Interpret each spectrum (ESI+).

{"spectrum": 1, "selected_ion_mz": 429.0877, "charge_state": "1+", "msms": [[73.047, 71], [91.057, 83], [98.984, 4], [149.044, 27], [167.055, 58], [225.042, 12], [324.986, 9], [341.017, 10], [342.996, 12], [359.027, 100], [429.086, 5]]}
Likely siloxane background ion. Estimated probability 0.95. RT = 6.1 min

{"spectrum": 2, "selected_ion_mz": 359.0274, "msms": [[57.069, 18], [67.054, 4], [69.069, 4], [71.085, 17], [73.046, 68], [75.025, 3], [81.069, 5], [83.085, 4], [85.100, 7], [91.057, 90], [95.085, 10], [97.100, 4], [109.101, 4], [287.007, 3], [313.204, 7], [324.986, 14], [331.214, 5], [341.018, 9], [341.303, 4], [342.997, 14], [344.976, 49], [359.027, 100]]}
Small ions: 95.085 C7H11+, 85.100 C6H13+, 81.069 C6H9+, 71.085 C5H11+, 57.069 C4H9+. RT = 6.1 min

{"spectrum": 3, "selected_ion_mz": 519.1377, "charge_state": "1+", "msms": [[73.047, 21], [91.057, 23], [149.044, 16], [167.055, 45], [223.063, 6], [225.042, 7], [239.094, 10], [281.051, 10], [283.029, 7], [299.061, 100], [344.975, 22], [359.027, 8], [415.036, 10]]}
Likely siloxane background ion. Estimated probability 0.95. RT = 6.1 min

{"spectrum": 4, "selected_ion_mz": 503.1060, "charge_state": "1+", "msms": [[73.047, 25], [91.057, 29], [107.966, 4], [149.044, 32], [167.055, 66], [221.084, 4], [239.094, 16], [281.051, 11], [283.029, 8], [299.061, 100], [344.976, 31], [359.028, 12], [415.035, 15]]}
Small ions: 167.055 C6H7N4O2+, 149.044 C6H5N4O+. RT = 6.2 min

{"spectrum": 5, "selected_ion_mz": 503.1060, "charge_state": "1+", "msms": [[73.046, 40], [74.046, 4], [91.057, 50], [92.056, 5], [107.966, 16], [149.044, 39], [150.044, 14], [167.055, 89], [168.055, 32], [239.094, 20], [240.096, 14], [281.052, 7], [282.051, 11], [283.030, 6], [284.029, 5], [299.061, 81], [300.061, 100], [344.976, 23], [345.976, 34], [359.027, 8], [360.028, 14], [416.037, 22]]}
Likely siloxane background ion. Estimated probability 0.95. RT = 6.2 min

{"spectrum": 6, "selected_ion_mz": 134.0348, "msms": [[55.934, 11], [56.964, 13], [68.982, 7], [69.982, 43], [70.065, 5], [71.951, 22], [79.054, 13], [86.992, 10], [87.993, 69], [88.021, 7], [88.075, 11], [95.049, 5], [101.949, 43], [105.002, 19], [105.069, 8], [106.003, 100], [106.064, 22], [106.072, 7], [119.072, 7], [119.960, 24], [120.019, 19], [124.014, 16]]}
Mass differences fit C2H4 to 106.003, C2H6O to 87.993. Small ions: 79.054 C6H7+. RT = 6.1 min

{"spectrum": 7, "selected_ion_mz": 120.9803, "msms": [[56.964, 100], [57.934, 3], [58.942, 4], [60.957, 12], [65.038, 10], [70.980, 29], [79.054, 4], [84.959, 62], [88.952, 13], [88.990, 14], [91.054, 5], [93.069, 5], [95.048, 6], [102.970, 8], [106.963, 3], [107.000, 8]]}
Probably not a sample metabolite as such: calcium adduct ion, CaCH5O4+. Estimated probability 0.56. RT = 6.1 min

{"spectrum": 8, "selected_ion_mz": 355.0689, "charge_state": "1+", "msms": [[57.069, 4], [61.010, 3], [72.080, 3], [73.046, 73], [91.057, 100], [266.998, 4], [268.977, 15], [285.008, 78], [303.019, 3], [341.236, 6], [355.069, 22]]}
Likely siloxane background ion. Estimated probability 0.95. RT = 6.1 min

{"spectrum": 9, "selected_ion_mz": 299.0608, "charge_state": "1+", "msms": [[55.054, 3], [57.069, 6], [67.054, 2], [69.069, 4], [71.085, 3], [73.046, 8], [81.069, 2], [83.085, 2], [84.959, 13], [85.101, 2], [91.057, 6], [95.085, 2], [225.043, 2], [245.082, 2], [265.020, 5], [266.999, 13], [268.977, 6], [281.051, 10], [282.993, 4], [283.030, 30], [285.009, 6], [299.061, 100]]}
Small ions: 95.085 C7H11+, 85.101 C6H13+, 83.085 C6H11+, 81.069 C6H9+, 71.085 C5H11+, 69.069 C5H9+, 67.054 C5H7+, 57.069 C4H9+, 55.054 C4H7+. RT = 6.1 min

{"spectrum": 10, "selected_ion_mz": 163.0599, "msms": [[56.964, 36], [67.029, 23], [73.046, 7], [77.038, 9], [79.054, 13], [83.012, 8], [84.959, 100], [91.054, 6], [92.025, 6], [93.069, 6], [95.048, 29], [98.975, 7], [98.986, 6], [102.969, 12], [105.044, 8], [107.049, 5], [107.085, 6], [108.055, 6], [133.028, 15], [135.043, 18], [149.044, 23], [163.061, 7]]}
Best ion formula, uncertain: C6H11O5+. Much of the strong signal is not assigned to this ion. RT = 6.1 min

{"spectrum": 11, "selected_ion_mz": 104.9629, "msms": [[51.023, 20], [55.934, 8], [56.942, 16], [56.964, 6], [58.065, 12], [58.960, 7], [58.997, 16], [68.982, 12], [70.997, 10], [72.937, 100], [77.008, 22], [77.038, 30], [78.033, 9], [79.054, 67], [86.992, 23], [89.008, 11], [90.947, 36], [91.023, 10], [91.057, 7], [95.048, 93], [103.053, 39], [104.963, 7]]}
Mass differences fit CH4O to 72.937. RT = 6.1 min

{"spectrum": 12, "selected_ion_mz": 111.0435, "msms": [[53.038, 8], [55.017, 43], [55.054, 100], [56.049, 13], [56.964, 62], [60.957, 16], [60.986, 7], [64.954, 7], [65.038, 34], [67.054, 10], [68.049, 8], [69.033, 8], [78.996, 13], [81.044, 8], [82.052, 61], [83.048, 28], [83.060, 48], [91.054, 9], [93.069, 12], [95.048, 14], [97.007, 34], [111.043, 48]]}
Ion C6H7O2+, likely [M+H]+ of C6H6O2; structure open. RT = 6.1 min

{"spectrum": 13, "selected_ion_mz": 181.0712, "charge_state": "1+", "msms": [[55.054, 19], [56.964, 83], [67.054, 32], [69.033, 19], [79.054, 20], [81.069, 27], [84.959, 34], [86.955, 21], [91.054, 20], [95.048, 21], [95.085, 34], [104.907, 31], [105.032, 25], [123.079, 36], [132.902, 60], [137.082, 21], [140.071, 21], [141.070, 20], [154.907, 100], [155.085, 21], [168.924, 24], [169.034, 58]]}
Best ion formula, uncertain: C7H9N4O2+. Much of the strong signal is not assigned to this ion. RT = 6.1 min

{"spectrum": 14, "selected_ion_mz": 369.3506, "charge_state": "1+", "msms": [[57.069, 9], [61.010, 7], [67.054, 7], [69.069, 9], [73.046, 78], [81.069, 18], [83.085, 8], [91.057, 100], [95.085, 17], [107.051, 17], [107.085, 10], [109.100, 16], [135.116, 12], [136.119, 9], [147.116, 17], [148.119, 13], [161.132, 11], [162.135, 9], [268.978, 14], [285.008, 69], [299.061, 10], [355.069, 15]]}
Ion formula C27H45+; adduct and structure open. A better scan would help confirm this. Much of the strong signal is not assigned to this ion. RT = 6.1 min

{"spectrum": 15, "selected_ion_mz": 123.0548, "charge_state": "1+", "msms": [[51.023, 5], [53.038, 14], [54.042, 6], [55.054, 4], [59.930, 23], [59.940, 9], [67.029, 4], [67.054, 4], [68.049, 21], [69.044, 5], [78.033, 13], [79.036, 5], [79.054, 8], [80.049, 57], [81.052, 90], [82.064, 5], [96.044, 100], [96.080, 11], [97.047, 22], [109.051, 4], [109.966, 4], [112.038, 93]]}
Ion C6H7N2O+, likely [M+H]+ of C6H6N2O; structure open. Much of the strong signal is not assigned to this ion. RT = 6.1 min

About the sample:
Sample origin: Homo sapiens
Instrument: Orbitrap Fusion Lumos
Material: plasma (NIST SRM 1950)
Method: C18 HSS T3, positive mode
Extract: cold ethanol protein precipitation
Study: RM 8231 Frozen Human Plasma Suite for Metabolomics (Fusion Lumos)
